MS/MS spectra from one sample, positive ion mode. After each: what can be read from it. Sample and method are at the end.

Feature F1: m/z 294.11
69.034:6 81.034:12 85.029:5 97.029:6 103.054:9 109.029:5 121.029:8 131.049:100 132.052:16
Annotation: Low-mass fragments fit 109.029 C6H5O2+, 103.054 C8H7+, 97.029 C5H5O2+, 85.029 C4H5O2+, 81.034 C5H5O+, 69.034 C4H5O+. Formula: undetermined. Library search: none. Retention time: 180 s.

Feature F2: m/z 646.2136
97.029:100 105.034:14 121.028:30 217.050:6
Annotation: Low-mass fragments fit 97.029 C5H5O2+. Formula: undetermined. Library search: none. Retention time: 181 s.

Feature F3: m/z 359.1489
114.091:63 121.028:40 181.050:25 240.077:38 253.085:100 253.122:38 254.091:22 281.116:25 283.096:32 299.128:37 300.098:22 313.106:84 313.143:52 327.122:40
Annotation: Low-mass fragments fit 114.091 C6H12NO+. Formula: undetermined. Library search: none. Retention time: 171 s.

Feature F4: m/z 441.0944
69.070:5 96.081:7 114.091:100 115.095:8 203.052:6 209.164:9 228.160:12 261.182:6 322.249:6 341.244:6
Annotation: Low-mass fragments fit 114.091 C6H12NO+, 96.081 C6H10N+, 69.070 C5H9+. Formula: undetermined. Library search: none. Retention time: 170 s.

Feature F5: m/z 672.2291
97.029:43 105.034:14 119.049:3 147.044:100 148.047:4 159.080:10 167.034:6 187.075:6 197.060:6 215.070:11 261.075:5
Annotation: Low-mass fragments fit 97.029 C5H5O2+. Formula: undetermined. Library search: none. Retention time: 191 s.

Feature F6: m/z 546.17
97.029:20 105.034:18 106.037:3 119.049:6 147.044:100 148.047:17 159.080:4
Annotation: Ion formula probably C27H29O12+. What was isolated is the M+1 isotope of that ion. Estimated probability 0.80. Retention time: 190 s.

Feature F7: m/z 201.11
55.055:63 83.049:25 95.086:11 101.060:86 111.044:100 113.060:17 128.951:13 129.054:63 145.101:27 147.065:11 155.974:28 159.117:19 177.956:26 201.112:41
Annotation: The ion at 101.060 would be the monomer if this is a proton-bound dimer. Low-mass fragments fit 129.054 C6H9O3+. Formula: undetermined. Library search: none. Retention time: 177 s.

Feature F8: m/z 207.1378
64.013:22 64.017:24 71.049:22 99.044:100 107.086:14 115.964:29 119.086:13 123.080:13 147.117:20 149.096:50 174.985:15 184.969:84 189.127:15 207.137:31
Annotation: Low-mass fragments fit 149.096 C10H13O+, 147.117 C11H15+, 123.080 C8H11O+, 119.086 C9H11+, 107.086 C8H11+, 99.044 C5H7O2+, 71.049 C4H7O+. Formula: undetermined. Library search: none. Retention time: 174 s.

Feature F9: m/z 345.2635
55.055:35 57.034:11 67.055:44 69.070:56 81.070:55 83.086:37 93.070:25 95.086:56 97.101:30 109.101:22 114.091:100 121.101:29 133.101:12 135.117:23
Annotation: Low-mass fragments fit 135.117 C10H15+, 133.101 C10H13+, 114.091 C6H12NO+, 109.101 C8H13+, 97.101 C7H13+, 95.086 C7H11+, 93.070 C7H9+, 83.086 C6H11+, 81.070 C6H9+, 69.070 C5H9+, 67.055 C5H7+, 57.034 C3H5O+, 55.055 C4H7+. Formula: undetermined. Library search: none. Retention time: 174 s.

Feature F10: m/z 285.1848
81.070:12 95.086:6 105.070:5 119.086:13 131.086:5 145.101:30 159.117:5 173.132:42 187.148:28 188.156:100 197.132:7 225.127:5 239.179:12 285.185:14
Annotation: Low-mass fragments fit 173.132 C13H17+, 131.086 C10H11+, 119.086 C9H11+, 95.086 C7H11+, 81.070 C6H9+. Formula: undetermined. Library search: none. Retention time: 185 s.

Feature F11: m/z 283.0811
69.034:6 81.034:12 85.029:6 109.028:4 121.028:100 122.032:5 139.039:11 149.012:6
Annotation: Low-mass fragments fit 139.039 C7H7O3+, 85.029 C4H5O2+, 81.034 C5H5O+, 69.034 C4H5O+. Formula: undetermined. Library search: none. Retention time: 174 s.

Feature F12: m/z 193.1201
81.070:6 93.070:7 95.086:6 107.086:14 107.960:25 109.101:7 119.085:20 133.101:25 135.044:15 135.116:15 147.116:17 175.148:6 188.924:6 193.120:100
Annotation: Low-mass fragments fit 119.085 C9H11+, 109.101 C8H13+, 95.086 C7H11+, 81.070 C6H9+. Formula: undetermined. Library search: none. Retention time: 177 s.

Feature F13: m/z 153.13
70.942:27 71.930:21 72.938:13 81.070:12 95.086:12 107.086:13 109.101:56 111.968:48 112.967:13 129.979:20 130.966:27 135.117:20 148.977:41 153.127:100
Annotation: Formula: undetermined. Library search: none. Retention time: 177 s.

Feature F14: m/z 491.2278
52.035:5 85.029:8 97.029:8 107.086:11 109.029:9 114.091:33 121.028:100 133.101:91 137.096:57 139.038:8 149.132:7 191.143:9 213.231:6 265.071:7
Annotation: Low-mass fragments fit 137.096 C9H13O+, 114.091 C6H12NO+, 109.029 C6H5O2+, 107.086 C8H11+, 97.029 C5H5O2+, 85.029 C4H5O2+. Formula: undetermined. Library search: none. Retention time: 187 s.

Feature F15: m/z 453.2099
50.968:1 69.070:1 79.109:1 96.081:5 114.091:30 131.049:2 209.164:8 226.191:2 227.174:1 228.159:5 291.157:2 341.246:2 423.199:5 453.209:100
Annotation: Low-mass fragments fit 114.091 C6H12NO+, 96.081 C6H10N+. Formula: undetermined. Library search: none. Retention time: 183 s.

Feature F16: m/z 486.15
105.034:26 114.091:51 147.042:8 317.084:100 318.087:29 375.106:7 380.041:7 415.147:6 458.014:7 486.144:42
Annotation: Low-mass fragments fit 114.091 C6H12NO+. Formula: undetermined. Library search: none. Retention time: 187 s.

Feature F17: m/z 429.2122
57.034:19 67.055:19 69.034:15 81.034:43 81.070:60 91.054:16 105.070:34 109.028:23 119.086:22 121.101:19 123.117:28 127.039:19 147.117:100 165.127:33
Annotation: Low-mass fragments fit 147.117 C11H15+, 127.039 C6H7O3+, 123.117 C9H15+, 119.086 C9H11+, 109.028 C6H5O2+, 105.070 C8H9+, 91.054 C7H7+, 81.070 C6H9+, 81.034 C5H5O+, 69.034 C4H5O+, 67.055 C5H7+, 57.034 C3H5O+. Often a marker: 91.054 (benzyl or tropylium); isomers are possible. Formula: undetermined. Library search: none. Retention time: 186 s.

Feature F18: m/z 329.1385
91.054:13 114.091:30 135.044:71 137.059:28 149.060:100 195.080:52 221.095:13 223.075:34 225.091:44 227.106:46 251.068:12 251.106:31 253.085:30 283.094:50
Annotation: Low-mass fragments fit 114.091 C6H12NO+, 91.054 C7H7+. Formula: undetermined. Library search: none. Retention time: 172 s.

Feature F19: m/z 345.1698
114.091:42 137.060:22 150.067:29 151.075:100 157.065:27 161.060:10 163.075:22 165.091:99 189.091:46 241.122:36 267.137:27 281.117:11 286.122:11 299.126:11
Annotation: Low-mass fragments fit 157.065 C11H9O+, 114.091 C6H12NO+. Formula: undetermined. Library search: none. Retention time: 187 s.

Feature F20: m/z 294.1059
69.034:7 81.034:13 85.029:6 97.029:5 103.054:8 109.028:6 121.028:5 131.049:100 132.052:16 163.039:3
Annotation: Low-mass fragments fit 121.028 C7H5O2+, 109.028 C6H5O2+, 103.054 C8H7+, 85.029 C4H5O2+, 81.034 C5H5O+, 69.034 C4H5O+. Formula: undetermined. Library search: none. Retention time: 184 s.

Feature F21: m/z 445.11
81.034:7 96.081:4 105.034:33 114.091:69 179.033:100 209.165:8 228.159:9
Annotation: Low-mass fragments fit 114.091 C6H12NO+, 81.034 C5H5O+. Formula: undetermined. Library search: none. Retention time: 174 s.

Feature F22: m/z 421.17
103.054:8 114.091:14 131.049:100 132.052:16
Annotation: Low-mass fragments fit 114.091 C6H12NO+, 103.054 C8H7+. Formula: undetermined. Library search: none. Retention time: 171 s.

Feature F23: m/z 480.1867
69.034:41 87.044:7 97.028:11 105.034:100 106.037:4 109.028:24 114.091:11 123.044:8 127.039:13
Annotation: Low-mass fragments fit 127.039 C6H7O3+, 123.044 C7H7O2+, 114.091 C6H12NO+, 109.028 C6H5O2+, 97.028 C5H5O2+, 87.044 C4H7O2+, 69.034 C4H5O+. Formula: undetermined. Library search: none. Retention time: 186 s.

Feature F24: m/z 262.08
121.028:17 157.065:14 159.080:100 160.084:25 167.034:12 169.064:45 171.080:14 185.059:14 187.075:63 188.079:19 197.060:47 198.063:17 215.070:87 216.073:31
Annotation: Formula: undetermined. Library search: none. Retention time: 191 s.

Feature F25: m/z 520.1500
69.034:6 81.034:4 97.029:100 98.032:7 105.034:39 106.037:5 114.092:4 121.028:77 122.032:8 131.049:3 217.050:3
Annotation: Low-mass fragments fit 97.029 C5H5O2+, 69.034 C4H5O+. Formula: undetermined. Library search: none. Retention time: 181 s.

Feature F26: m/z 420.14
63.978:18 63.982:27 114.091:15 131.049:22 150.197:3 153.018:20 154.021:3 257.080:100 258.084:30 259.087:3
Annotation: Low-mass fragments fit 114.091 C6H12NO+. Formula: undetermined. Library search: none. Retention time: 186 s.

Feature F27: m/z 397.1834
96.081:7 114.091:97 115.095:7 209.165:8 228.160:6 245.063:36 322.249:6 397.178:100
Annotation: Low-mass fragments fit 114.091 C6H12NO+, 96.081 C6H10N+. Formula: undetermined. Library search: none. Retention time: 185 s.

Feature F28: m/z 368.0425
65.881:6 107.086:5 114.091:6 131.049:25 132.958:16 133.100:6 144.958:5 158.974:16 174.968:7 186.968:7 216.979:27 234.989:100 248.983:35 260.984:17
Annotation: Low-mass fragments fit 114.091 C6H12NO+. Formula: undetermined. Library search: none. Retention time: 182 s.

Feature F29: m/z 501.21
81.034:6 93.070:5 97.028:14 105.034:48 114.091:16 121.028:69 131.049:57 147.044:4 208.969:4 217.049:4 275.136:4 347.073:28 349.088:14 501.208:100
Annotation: Low-mass fragments fit 114.091 C6H12NO+, 97.028 C5H5O2+, 93.070 C7H9+, 81.034 C5H5O+. Formula: undetermined. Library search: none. Retention time: 182 s.

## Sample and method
Organism: Euphorbiaceae
MS platform: Q-Exactive Plus
Study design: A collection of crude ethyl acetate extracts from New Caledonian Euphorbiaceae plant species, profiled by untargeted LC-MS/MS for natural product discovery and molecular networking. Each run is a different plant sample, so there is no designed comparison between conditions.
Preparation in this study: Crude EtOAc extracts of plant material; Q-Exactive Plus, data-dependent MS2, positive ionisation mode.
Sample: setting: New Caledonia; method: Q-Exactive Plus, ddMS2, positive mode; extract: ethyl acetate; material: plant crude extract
Title: New Caledonian Euphorbiaceae part1
